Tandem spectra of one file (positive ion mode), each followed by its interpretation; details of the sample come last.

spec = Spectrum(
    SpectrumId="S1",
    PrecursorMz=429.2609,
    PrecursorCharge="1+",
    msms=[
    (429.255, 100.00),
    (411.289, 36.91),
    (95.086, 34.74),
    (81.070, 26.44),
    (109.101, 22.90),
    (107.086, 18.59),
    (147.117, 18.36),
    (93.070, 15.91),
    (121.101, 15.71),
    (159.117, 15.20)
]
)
Low-mass fragments fit 159.117 C12H15+, 147.117 C11H15+, 121.101 C9H13+, 109.101 C8H13+, 107.086 C8H11+, 95.086 C7H11+, 93.070 C7H9+, 81.070 C6H9+. Elutes at 249 s.

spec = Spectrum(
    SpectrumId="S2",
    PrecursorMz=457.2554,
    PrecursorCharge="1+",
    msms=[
    (457.257, 100.00, "C25H38NaO6+ precursor"),
    (439.245, 30.18, "C25H36NaO5+ loss of H2O"),
    (440.250, 3.02),
    (107.085, 2.53, "C8H11+"),
    (81.070, 2.06, "C6H9+"),
    (439.298, 2.02),
    (175.148, 1.72, "C13H19+"),
    (166.086, 1.62),
    (403.256, 1.60),
    (121.102, 1.57, "C9H13+")
]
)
Likely formula C25H38O6 ([M+Na]+, ion C25H38NaO6+). Estimated probability 0.88. Elutes at 250 s.

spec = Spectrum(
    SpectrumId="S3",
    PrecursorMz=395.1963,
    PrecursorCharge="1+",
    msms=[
    (271.120, 100.00, "C16H17NO3+•"),
    (272.127, 68.46, "C16H18NO3+"),
    (395.196, 39.48, "C23H27N2O4+ precursor"),
    (124.076, 17.24, "C7H10NO+"),
    (226.124, 9.11, "C15H16NO+"),
    (120.081, 7.52, "C8H10N+"),
    (198.092, 5.90, "C13H12NO+"),
    (212.108, 5.47, "C14H14NO+"),
    (273.130, 5.40),
    (109.101, 4.63, "C8H13+")
]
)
Ion formula probably C23H27N2O4+. Estimated probability 0.59. Elutes at 257 s.

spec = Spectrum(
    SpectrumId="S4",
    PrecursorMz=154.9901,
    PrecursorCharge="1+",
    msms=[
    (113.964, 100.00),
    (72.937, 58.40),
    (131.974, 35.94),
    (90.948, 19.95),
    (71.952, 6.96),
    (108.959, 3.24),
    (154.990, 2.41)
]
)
Reads as inorganic or metal-containing ion. Estimated probability 0.80. Elutes at 258 s.

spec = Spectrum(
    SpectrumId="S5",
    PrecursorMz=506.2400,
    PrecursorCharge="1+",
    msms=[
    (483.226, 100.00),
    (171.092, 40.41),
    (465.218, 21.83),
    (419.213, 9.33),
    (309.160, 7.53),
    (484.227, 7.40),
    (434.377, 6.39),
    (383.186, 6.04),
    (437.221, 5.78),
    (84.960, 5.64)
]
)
Low-mass fragments fit 171.092 C11H11N2+. Elutes at 242 s.

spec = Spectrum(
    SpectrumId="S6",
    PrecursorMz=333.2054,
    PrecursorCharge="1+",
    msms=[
    (333.206, 100.00, "C20H29O4+ precursor"),
    (315.196, 60.65, "C20H27O3+ loss of H2O"),
    (315.233, 52.80),
    (107.086, 32.27, "C8H11+"),
    (287.201, 31.39, "C19H27O2+ loss of CH2O2"),
    (269.189, 30.04, "C19H25O+ loss of CH2O2 + H2O"),
    (159.117, 28.21, "C12H15+"),
    (133.101, 27.47, "C10H13+"),
    (121.101, 26.91, "C9H13+"),
    (297.222, 26.04)
]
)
Likely formula C20H28O4 ([M+H]+, ion C20H29O4+). Estimated probability 0.74. Elutes at 238 s.

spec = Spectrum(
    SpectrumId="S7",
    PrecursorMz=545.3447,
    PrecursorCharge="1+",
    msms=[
    (545.347, 100.00, "C30H50NaO7+ precursor"),
    (105.033, 24.94, "C7H5O+"),
    (107.049, 7.77, "C7H7O+"),
    (373.810, 4.54),
    (377.234, 4.49, "C22H33O5+"),
    (361.233, 3.92)
]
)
Ion formula probably C30H50NaO7+. A better scan would help confirm this. Estimated probability 0.68. Elutes at 256 s.

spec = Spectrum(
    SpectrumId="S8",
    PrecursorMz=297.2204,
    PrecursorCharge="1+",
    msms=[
    (297.222, 100.00, "C21H29O+ precursor"),
    (232.928, 61.91),
    (250.939, 44.26),
    (251.180, 23.52, "C19H23+ loss of C2H6O"),
    (279.210, 22.74, "C21H27+ loss of H2O"),
    (121.101, 14.04, "C9H13+"),
    (129.070, 12.07, "C10H9+"),
    (84.960, 11.81),
    (95.086, 11.31, "C7H11+"),
    (171.117, 11.05, "C13H15+")
]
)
Ion formula probably C21H29O+. Estimated probability 0.55. Elutes at 260 s.
Ranked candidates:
16-Dehydropregnenolone, CC(=O)C1=CCC2C3CC=C4CC(O)CCC4(C)C3CCC12C as [M+H-H2O]+ (0.09)
CCC=C1CCC2C3C=CC4=CC(=O)CCC4C3CCC12C as [M+H]+ (0.04)
Alfaxalone, CC(=O)C1CCC2C3CCC4CC(O)CCC4(C)C3C(=O)CC12C as [M+H-2H2O]+ (0.03)
other (0.84)

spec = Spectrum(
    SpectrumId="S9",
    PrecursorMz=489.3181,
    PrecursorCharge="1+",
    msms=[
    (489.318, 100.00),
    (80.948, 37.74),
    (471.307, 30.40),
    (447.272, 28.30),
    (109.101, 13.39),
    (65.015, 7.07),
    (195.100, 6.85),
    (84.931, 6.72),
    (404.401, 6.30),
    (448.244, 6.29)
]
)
Ion formula C27H46NaO6+; adduct and structure open. A better scan would help confirm this. Elutes at 264 s.

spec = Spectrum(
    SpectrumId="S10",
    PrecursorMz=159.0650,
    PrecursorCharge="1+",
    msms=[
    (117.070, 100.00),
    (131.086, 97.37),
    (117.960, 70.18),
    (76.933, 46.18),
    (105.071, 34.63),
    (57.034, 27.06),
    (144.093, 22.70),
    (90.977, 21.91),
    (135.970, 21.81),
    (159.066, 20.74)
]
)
Ion formula probably C7H11O4+. A better scan would help confirm this. Elutes at 262 s.

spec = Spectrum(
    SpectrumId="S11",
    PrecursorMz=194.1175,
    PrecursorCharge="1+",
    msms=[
    (194.118, 100.00, "C11H16NO2+ precursor"),
    (135.044, 57.52, "C8H7O2+ loss of C3H9N"),
    (71.952, 30.59),
    (58.066, 18.35, "C3H8N+"),
    (130.989, 13.94),
    (112.978, 11.85),
    (111.968, 10.54),
    (129.979, 5.63),
    (112.967, 4.32),
    (107.049, 3.69, "C7H7O+ loss of C4H9NO")
]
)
Likely formula C11H16NO2 ([M]+, ion C11H16NO2+). Estimated probability 0.81. Elutes at 252 s.
Ranked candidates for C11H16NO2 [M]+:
(4-carboxyphenyl)methyl-trimethylazanium, C[N+](C)(C)Cc1ccc(C(=O)O)cc1 (0.48)
(3-carboxyphenyl)methyl-trimethylazanium, C[N+](C)(C)Cc1cccc(C(=O)O)c1 (0.03)
other (0.49)

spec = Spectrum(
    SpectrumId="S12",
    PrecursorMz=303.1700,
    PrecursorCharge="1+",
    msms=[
    (180.102, 100.00, "C10H14NO2+"),
    (303.169, 36.55, "C17H23N2O3+ precursor"),
    (124.076, 23.78, "C7H10NO+"),
    (243.149, 3.78),
    (257.191, 3.07),
    (138.092, 2.88),
    (159.117, 2.42),
    (244.157, 2.16),
    (120.081, 2.15),
    (181.105, 2.10)
]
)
Ion formula probably C17H23N2O3+. Estimated probability 0.53. Elutes at 254 s.

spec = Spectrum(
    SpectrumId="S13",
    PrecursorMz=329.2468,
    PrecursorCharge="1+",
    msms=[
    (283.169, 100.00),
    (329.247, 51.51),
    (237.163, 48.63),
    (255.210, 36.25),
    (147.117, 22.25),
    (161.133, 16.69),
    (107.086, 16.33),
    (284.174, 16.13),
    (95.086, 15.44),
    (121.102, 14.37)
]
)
Low-mass fragments fit 161.133 C12H17+, 147.117 C11H15+, 121.102 C9H13+, 107.086 C8H11+, 95.086 C7H11+. Elutes at 264 s.

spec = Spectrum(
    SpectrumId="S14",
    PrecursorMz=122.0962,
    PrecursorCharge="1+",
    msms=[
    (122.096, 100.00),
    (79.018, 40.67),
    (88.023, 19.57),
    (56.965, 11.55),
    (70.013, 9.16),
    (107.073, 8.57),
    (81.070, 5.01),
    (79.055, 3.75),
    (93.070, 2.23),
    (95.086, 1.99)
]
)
Likely formula C8H11N ([M+H]+, ion C8H12N+). Elutes at 247 s.

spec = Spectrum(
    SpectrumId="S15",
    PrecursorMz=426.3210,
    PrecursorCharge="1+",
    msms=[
    (355.264, 100.00, "C24H35O2+ loss of H9NO3"),
    (373.274, 35.57, "C24H37O3+ loss of 2 H2O + NH3"),
    (159.117, 19.54, "C12H15+"),
    (161.133, 16.78, "C12H17+"),
    (356.268, 13.85),
    (81.070, 13.09, "C6H9+"),
    (337.252, 9.50, "C24H33O+ loss of H11NO4"),
    (313.216, 9.41, "C21H29O2+"),
    (121.101, 8.78, "C9H13+"),
    (147.117, 8.62, "C11H15+")
]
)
Likely Muricholic acid, CC(CCC(=O)O)C1CCC2C3C(O)C(O)C4CC(O)CCC4(C)C3CCC12C (C24H40O5, [M+NH4]+). Likely class: Steroids and steroid derivatives. Estimated probability 0.72. Elutes at 259 s.
Ranked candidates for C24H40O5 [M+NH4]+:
Muricholic acid, CC(CCC(=O)O)C1CCC2C3C(O)C(O)C4CC(O)CCC4(C)C3CCC12C (0.72)
CC(CCC(=O)O)C1CCC2C3C(O)CC4CC(O)CCC4(C)C3C(O)CC12C (0.05)
other (0.23)

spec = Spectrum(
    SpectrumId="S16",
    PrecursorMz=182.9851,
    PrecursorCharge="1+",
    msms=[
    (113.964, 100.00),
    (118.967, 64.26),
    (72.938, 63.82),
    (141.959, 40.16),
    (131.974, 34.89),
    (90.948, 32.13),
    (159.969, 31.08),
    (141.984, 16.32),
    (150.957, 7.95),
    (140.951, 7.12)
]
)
Reads as inorganic or metal-containing ion. Estimated probability 0.80. Elutes at 261 s.

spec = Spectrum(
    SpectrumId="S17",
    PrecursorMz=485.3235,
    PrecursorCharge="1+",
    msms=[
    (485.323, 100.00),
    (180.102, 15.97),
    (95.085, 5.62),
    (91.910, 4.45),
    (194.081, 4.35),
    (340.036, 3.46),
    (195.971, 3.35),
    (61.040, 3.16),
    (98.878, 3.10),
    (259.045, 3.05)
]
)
Ion formula probably C28H46NaO5+. This ion alone may not settle the call. Elutes at 256 s.

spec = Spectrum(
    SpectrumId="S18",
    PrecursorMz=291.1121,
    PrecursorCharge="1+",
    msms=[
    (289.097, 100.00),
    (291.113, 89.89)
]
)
Ion formula probably C18H15N2O2+. A better scan would help confirm this. Elutes at 262 s.

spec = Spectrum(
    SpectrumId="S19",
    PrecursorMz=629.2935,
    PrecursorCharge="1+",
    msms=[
    (327.131, 100.00),
    (202.084, 44.34, "C10H13NNaO2+"),
    (378.175, 36.18),
    (180.102, 25.90, "C10H14NO2+"),
    (132.042, 15.04, "C6H7NNaO+"),
    (126.091, 14.87, "C7H12NO+"),
    (166.086, 13.43, "C9H12NO2+"),
    (377.171, 12.30, "C19H25N2O6+"),
    (204.063, 11.59, "C9H11NNaO3+"),
    (291.170, 11.13, "C16H23N2O3+")
]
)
Ion formula probably C33H42N4NaO7+. A better scan would help confirm this. Estimated probability 0.78. Elutes at 246 s.

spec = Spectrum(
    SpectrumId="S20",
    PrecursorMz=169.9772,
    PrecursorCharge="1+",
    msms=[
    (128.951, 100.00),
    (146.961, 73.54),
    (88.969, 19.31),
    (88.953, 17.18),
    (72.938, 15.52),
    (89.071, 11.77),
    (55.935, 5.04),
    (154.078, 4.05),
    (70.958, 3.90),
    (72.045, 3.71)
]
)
Reads as inorganic or metal-containing ion. Estimated probability 0.80. Elutes at 249 s.

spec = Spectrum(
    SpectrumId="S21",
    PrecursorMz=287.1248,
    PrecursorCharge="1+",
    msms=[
    (287.125, 100.00, "C15H20NaO4+ precursor"),
    (186.104, 4.20, "C13H14O+•"),
    (241.195, 3.76),
    (109.101, 3.24, "C8H13+"),
    (95.085, 3.17, "C7H11+"),
    (81.070, 1.87, "C6H9+"),
    (162.092, 1.82),
    (269.189, 1.62),
    (159.117, 1.53, "C12H15+"),
    (121.101, 1.36, "C9H13+")
]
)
Ion formula probably C15H20NaO4+. A better scan would help confirm this. Estimated probability 0.73. Elutes at 240 s.

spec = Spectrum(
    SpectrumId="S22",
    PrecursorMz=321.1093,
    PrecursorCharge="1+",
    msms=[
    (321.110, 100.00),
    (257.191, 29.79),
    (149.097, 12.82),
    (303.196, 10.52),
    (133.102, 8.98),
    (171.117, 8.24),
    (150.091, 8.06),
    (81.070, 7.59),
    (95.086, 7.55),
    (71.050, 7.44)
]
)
Ion formula probably C18H18NaO4+. A better scan would help confirm this. Elutes at 256 s.

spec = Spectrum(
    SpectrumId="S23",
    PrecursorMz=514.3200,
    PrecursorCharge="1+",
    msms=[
    (124.043, 100.00, "C3H10NO2S+"),
    (337.252, 50.44, "C24H33O+"),
    (206.085, 44.85, "C8H16NO3S+"),
    (319.243, 20.07, "C24H31+"),
    (159.117, 17.37, "C12H15+"),
    (514.318, 10.21, "C27H48NO6S+ precursor"),
    (209.132, 8.84, "C16H17+"),
    (225.165, 6.74, "C17H21+"),
    (460.290, 6.70, "C27H42NO3S+ loss of 3 H2O"),
    (199.147, 6.65, "C15H19+")
]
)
[M+H]+ of C27H47NO6S; a weak lead is CC(CCC(=O)NCCS(C)(=O)=O)C1CCC2C3C(O)CC4CC(O)CCC4(C)C3CC(O)C12C or something close to it. Estimated probability 0.51. Elutes at 248 s.
Ranked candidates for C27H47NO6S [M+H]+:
CC(CCC(=O)NCCS(C)(=O)=O)C1CCC2C3C(O)CC4CC(O)CCC4(C)C3CC(O)C12C (0.25)
CC(CCC(=O)NCCS(C)(=O)=O)C1CCC2C3C(O)C(O)C4CC(O)CCC4(C)C3CCC12C (in silico) (0.06)
other (0.69)

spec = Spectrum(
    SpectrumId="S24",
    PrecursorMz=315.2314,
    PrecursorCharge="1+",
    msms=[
    (315.231, 100.00, "C21H31O2+ precursor"),
    (297.220, 22.39),
    (279.211, 13.76, "C21H27+ loss of 2 H2O"),
    (119.085, 12.50, "C9H11+"),
    (81.070, 12.12, "C6H9+"),
    (107.086, 11.80, "C8H11+"),
    (95.086, 11.66, "C7H11+"),
    (135.117, 11.54, "C10H15+"),
    (159.117, 11.18, "C12H15+"),
    (133.101, 10.81, "C10H13+")
]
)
Ion formula C21H31O2+; adduct and structure open. Estimated probability 1.00. Elutes at 259 s.

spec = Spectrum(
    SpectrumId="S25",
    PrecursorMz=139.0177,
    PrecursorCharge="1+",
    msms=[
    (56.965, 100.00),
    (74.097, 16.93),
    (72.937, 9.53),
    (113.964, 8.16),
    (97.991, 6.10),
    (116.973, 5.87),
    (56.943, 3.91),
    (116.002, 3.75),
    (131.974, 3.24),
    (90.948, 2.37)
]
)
Reads as inorganic or metal-containing ion. Estimated probability 0.80. Elutes at 238 s.

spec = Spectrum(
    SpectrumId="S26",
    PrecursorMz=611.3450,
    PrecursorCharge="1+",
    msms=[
    (180.102, 100.00, "C10H14NO2+"),
    (303.170, 63.67, "C17H23N2O3+"),
    (319.167, 11.89, "C20H21N3O+•"),
    (181.106, 11.23),
    (344.172, 9.29),
    (602.054, 7.72),
    (468.254, 7.59, "C31H34NO3+"),
    (361.176, 7.01, "C19H25N2O5+"),
    (415.699, 6.89),
    (202.874, 6.58)
]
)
Likely formula C33H46N4O7 ([M+H]+, ion C33H47N4O7+). A better scan would help confirm this. Estimated probability 0.78. Elutes at 244 s.

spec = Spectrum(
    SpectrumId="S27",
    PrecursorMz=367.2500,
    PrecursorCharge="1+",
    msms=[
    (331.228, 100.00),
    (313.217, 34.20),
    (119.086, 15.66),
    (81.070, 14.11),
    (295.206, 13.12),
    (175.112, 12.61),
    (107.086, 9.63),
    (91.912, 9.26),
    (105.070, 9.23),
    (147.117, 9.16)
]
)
Losses from the precursor: 2 H2O to 331.228. Low-mass fragments fit 147.117 C11H15+, 119.086 C9H11+, 107.086 C8H11+, 105.070 C8H9+, 81.070 C6H9+. Elutes at 245 s.

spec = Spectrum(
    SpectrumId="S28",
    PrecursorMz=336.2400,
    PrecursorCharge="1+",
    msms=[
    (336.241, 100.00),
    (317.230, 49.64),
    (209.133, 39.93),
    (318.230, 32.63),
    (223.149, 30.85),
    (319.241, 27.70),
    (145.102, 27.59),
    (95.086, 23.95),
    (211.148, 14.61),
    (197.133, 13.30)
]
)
Ion formula C24H31O+; adduct and structure open. The selected precursor is its M+1 isotope peak. Estimated probability 0.92. Elutes at 258 s.

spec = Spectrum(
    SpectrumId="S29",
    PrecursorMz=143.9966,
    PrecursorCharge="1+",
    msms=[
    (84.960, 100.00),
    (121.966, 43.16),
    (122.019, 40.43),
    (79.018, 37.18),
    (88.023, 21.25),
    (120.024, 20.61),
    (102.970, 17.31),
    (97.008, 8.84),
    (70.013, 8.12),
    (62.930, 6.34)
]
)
Reads as inorganic or metal-containing ion. A better scan would help confirm this. Estimated probability 0.78. Elutes at 260 s.

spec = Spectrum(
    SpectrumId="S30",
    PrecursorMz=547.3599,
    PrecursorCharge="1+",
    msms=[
    (547.363, 100.00, "C30H52NaO7+ precursor"),
    (105.033, 49.39, "C7H5O+"),
    (107.049, 23.02, "C7H7O+"),
    (299.175, 15.59),
    (106.037, 12.79),
    (267.087, 6.73, "C13H15O6+"),
    (268.089, 6.19),
    (108.052, 4.53),
    (127.039, 4.33, "C6H7O3+"),
    (182.199, 3.16)
]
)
Ion formula probably C30H52NaO7+. A better scan would help confirm this. Estimated probability 0.69. Elutes at 253 s.

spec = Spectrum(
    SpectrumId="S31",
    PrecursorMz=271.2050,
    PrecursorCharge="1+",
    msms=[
    (185.133, 100.00, "C14H17+ loss of C5H10O"),
    (271.206, 65.77, "C19H27O+ precursor"),
    (253.197, 14.17),
    (148.076, 12.55),
    (157.102, 6.59, "C12H13+"),
    (183.118, 6.24, "C14H15+ loss of C5H12O"),
    (124.076, 5.29),
    (186.137, 3.70),
    (203.837, 3.64),
    (185.882, 2.91)
]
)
Ion formula C19H27O+; adduct and structure open. A better scan would help confirm this. Estimated probability 0.97. Elutes at 260 s.

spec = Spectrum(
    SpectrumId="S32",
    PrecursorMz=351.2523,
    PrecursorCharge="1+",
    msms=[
    (303.195, 100.00, "C19H27O3+ loss of C2H8O"),
    (297.220, 76.56),
    (315.232, 75.10, "C21H31O2+ loss of 2 H2O"),
    (147.117, 71.48, "C11H15+"),
    (269.190, 70.70, "C19H25O+ loss of C2H10O3"),
    (107.086, 68.85, "C8H11+"),
    (333.206, 67.77),
    (257.190, 51.86, "C18H25O+ loss of C3H10O3"),
    (333.243, 49.88, "C21H33O3+ loss of H2O"),
    (95.086, 49.80, "C7H11+")
]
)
Ion formula probably C21H35O4+. Estimated probability 0.57. Elutes at 239 s.
Ranked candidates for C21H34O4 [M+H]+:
3alpha,20alpha,21-Trihydroxy-5beta-pregnane-11-one, CC12CC(=O)C3C(CCC4CC(O)CCC43C)C1CCC2C(O)CO (0.13)
Pregnanetriolone, CC(O)C1(O)CCC2C3CCC4CC(O)CCC4(C)C3C(=O)CC21C (0.06)
other (0.81)

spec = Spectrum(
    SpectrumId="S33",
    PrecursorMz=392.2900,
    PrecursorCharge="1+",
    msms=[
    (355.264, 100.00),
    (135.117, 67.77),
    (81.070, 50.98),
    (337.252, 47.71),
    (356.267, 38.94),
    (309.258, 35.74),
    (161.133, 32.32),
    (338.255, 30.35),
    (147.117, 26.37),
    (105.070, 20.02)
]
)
Tentative formulas, best first: C22H38N3O3+ (72% of fragment height). If right, neutral C22H37N3O3, [M+H]+. Assuming C22H38N3O3+: peaks explained: 161.133 C12H17+, 147.117 C11H15+, 135.117 C10H15+, 105.070 C8H9+, 81.070 C6H9+. Elutes at 263 s.

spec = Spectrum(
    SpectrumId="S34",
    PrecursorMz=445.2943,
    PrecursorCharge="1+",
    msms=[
    (403.245, 100.00),
    (404.250, 98.05),
    (263.164, 75.35, "C16H23O3+"),
    (121.101, 46.38, "C9H13+"),
    (81.070, 44.08, "C6H9+"),
    (427.286, 41.04, "C27H39O4+ loss of H2O"),
    (109.102, 21.79, "C8H13+"),
    (157.101, 21.67, "C12H13+"),
    (75.027, 20.60),
    (107.086, 20.48, "C8H11+")
]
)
Ion formula probably C27H41O5+. Estimated probability 0.74. Elutes at 248 s.

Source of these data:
Organism: Rattus norvegicus
MS platform: Q Exactive
Preparation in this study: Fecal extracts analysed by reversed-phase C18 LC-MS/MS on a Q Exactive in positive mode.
Run details: setting: normal light-dark cycle; material: feces; treatment: control diet
Study: ONR Primary - Rat - fecal
Tags: ONR, Stool, metabolomics, sleep, GNPS
Repository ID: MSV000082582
